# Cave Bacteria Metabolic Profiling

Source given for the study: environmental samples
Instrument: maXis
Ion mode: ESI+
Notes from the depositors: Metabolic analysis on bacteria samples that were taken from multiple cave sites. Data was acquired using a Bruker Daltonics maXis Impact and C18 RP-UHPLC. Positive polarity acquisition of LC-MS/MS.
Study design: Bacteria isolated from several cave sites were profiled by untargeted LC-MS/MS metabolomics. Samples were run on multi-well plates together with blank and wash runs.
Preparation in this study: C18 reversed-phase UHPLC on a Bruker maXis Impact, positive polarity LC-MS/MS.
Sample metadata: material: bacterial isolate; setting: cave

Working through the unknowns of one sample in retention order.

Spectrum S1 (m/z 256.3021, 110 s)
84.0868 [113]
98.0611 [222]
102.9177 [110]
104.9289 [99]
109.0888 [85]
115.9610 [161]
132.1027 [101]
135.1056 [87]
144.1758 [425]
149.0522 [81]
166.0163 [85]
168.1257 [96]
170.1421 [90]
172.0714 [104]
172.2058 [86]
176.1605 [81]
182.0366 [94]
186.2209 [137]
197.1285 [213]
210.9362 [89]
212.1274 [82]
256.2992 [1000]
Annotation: Low-mass fragments fit 172.2058 C11H26N+, 144.1758 C9H22N+.

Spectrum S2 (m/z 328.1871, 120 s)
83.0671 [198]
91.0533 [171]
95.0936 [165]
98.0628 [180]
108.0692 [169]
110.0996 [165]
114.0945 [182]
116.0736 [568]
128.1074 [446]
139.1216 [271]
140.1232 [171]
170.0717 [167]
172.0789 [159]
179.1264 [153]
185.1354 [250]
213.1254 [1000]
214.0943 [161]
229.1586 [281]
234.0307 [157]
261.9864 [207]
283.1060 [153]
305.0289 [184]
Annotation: Not annotated.

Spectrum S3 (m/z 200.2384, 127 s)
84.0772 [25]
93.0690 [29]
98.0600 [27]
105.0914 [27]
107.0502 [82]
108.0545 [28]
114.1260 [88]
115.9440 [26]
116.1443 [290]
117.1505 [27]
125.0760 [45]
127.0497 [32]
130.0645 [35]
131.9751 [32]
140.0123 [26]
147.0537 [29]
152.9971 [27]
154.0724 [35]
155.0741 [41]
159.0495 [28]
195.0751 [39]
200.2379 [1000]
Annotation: Low-mass fragments fit 116.1443 C7H18N+.

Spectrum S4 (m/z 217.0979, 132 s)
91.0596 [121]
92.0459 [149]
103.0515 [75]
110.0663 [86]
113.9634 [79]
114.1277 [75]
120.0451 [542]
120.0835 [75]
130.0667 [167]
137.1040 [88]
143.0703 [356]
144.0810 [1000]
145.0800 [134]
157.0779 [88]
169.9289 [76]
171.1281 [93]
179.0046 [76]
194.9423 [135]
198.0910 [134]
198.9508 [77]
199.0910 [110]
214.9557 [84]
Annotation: Tentative composition C12H13N2O2+. Confidence 0.69.
Fragment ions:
- 157.0779 C10H9N2+ loss of C2H4O2
- 144.0810 C10H10N+ loss of C2H3NO2
- 130.0667 C9H8N+ loss of C3H5NO2
- 120.0451 C7H6NO+ loss of C5H7NO
- 103.0515 C3H7N2O2+

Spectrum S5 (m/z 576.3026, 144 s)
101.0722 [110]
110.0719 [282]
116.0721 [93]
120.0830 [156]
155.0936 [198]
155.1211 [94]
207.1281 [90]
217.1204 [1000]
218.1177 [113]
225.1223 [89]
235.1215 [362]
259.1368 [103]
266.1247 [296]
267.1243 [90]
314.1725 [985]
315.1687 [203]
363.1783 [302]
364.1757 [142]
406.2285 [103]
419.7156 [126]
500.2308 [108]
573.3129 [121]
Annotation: Low-mass fragments fit 116.0721 C5H10NO2+, 101.0722 C4H9N2O+.

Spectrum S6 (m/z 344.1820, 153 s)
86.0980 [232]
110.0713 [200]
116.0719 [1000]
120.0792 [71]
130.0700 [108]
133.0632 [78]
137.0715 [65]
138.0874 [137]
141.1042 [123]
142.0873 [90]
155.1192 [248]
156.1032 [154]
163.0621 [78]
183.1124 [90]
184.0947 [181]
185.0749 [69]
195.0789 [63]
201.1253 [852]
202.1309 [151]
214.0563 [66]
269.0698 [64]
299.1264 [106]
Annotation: [M+H]+ of C15H25N3O6; a weak lead is Asp-Ile-Pro, CCC(C)C(NC(=O)C(N)CC(=O)O)C(=O)N1CCCC1C(=O)O or something close to it. Class: Carboxylic acids and derivatives. Confidence 0.51.
Fragment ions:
- 299.1264 C13H19N2O6+ loss of C2H7N
- 185.0749 C4H13N2O6+
- 184.0947 C4H14N3O5+
- 183.1124 C9H15N2O2+
- 156.1032 C8H14NO2+
- 155.1192 C8H15N2O+
- 142.0873 C7H12NO2+
- 141.1042 C7H13N2O+
- 138.0874 C3H12N3O3+
- 137.0715 C7H9N2O+
- 120.0792 C8H10N+
- 116.0719 C5H10NO2+
- 110.0713 C5H8N3+
- 86.0980 C5H12N+
Ranked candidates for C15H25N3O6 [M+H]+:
- Asp-Ile-Pro, CCC(C)C(NC(=O)C(N)CC(=O)O)C(=O)N1CCCC1C(=O)O: 38%
- Asp-Leu-Pro, CC(C)CC(NC(=O)C(N)CC(=O)O)C(=O)N1CCCC1C(=O)O: 4%
- none of these: 58%

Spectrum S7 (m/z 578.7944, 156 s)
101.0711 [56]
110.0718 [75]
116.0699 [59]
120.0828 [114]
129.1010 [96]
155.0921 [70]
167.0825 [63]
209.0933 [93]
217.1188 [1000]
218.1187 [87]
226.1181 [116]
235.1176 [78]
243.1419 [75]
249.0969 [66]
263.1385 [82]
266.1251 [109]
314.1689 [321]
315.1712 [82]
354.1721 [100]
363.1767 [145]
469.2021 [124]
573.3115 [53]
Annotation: Low-mass fragments fit 116.0699 C5H10NO2+, 101.0711 C4H9N2O+.

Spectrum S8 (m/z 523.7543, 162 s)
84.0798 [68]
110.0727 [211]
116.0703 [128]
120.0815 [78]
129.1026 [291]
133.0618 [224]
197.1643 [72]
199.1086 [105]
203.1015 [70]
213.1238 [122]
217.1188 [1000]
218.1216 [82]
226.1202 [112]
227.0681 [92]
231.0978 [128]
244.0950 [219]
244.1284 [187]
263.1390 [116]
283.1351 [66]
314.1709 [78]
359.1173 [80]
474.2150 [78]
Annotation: Low-mass fragments fit 116.0703 C5H10NO2+, 84.0798 C5H10N+.
